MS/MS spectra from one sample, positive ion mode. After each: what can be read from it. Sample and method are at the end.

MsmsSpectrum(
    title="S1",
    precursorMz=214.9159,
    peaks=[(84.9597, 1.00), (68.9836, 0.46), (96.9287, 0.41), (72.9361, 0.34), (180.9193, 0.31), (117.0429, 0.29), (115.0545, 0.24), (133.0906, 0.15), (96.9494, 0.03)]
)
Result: Likely inorganic or metal-containing ion. Confidence 0.65. Elutes at 4.2 min.

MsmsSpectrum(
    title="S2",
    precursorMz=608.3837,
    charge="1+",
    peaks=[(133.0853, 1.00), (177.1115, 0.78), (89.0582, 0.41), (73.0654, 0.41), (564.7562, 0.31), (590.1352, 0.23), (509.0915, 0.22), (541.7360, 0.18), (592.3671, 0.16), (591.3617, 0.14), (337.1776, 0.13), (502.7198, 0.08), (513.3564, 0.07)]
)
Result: [M+NH4]+ of C26H54O14; best candidate, uncertain: HO-PEG13-OH, OCCOCCOCCOCCOCCOCCOCCOCCOCCOCCOCCOCCOCCO. A better scan would help confirm this. Confidence 0.70. Elutes at 4.2 min.
Possible structures for C26H54O14 [M+NH4]+ (probability): HO-PEG13-OH, OCCOCCOCCOCCOCCOCCOCCOCCOCCOCCOCCOCCOCCO, p=0.70; not listed, p=0.30

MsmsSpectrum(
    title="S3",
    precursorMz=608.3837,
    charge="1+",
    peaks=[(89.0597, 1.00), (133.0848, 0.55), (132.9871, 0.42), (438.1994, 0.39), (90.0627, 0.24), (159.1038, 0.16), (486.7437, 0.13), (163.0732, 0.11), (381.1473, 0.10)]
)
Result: Best ion formula, uncertain: C26H58NO14+. A better scan would help confirm this. Elutes at 4.2 min.

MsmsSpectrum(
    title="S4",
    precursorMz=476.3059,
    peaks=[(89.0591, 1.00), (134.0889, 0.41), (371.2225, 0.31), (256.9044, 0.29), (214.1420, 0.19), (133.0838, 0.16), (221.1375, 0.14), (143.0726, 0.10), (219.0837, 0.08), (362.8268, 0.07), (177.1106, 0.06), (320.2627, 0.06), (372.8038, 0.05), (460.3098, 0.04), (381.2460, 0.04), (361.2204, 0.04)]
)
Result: Main product ions: 221.1375 C10H21O5+, 89.0591 C4H9O2+. [M+NH4]+ of C20H42O11; best candidate, uncertain: decaethylene glycol, OCCOCCOCCOCCOCCOCCOCCOCCOCCOCCO. Elutes at 4.2 min.

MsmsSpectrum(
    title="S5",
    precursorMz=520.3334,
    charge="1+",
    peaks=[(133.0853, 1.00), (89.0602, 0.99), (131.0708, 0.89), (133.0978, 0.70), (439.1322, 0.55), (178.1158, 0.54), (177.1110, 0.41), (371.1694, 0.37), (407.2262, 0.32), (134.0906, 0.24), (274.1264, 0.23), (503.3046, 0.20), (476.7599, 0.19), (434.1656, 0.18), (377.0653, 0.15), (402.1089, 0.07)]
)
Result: [M+NH4]+ of C22H46O12, probably undecaethylene glycol, OCCOCCOCCOCCOCCOCCOCCOCCOCCOCCOCCO. Elutes at 4.3 min.

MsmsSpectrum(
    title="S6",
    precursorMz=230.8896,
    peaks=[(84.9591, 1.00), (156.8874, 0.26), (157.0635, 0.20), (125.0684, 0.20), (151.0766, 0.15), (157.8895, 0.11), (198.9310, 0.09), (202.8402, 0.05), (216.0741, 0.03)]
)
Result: Likely inorganic or metal-containing ion. Confidence 0.65. Elutes at 4.3 min.

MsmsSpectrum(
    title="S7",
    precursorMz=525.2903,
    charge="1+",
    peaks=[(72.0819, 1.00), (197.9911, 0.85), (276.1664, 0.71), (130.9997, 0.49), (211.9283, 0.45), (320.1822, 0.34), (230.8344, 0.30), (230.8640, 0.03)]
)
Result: Best ion formula, uncertain: C22H46NaO12+. This ion alone may not settle the call. Much of the strong signal is not assigned to this ion. Elutes at 4.3 min.

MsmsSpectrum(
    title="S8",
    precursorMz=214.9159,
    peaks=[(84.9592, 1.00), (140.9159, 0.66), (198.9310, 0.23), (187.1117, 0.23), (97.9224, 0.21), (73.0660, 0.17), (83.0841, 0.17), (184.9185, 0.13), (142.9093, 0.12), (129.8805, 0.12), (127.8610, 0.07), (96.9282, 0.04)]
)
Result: Likely inorganic or metal-containing ion. Confidence 0.80. Elutes at 4.3 min.

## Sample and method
Organism: Tolypocladium inflatum
MS platform: 6545 Q-TOF LC/MS
Preparation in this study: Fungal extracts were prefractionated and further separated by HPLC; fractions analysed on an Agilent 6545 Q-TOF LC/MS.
Study design: Prefractions and HPLC fractions from four Tolypocladium fungal species were analysed by LC-MS and molecular networking to find peptaibols and related peptides such as tolypocladamide. The runs include methanol blanks and successive fractionation steps of T. inflatum.
Dataset: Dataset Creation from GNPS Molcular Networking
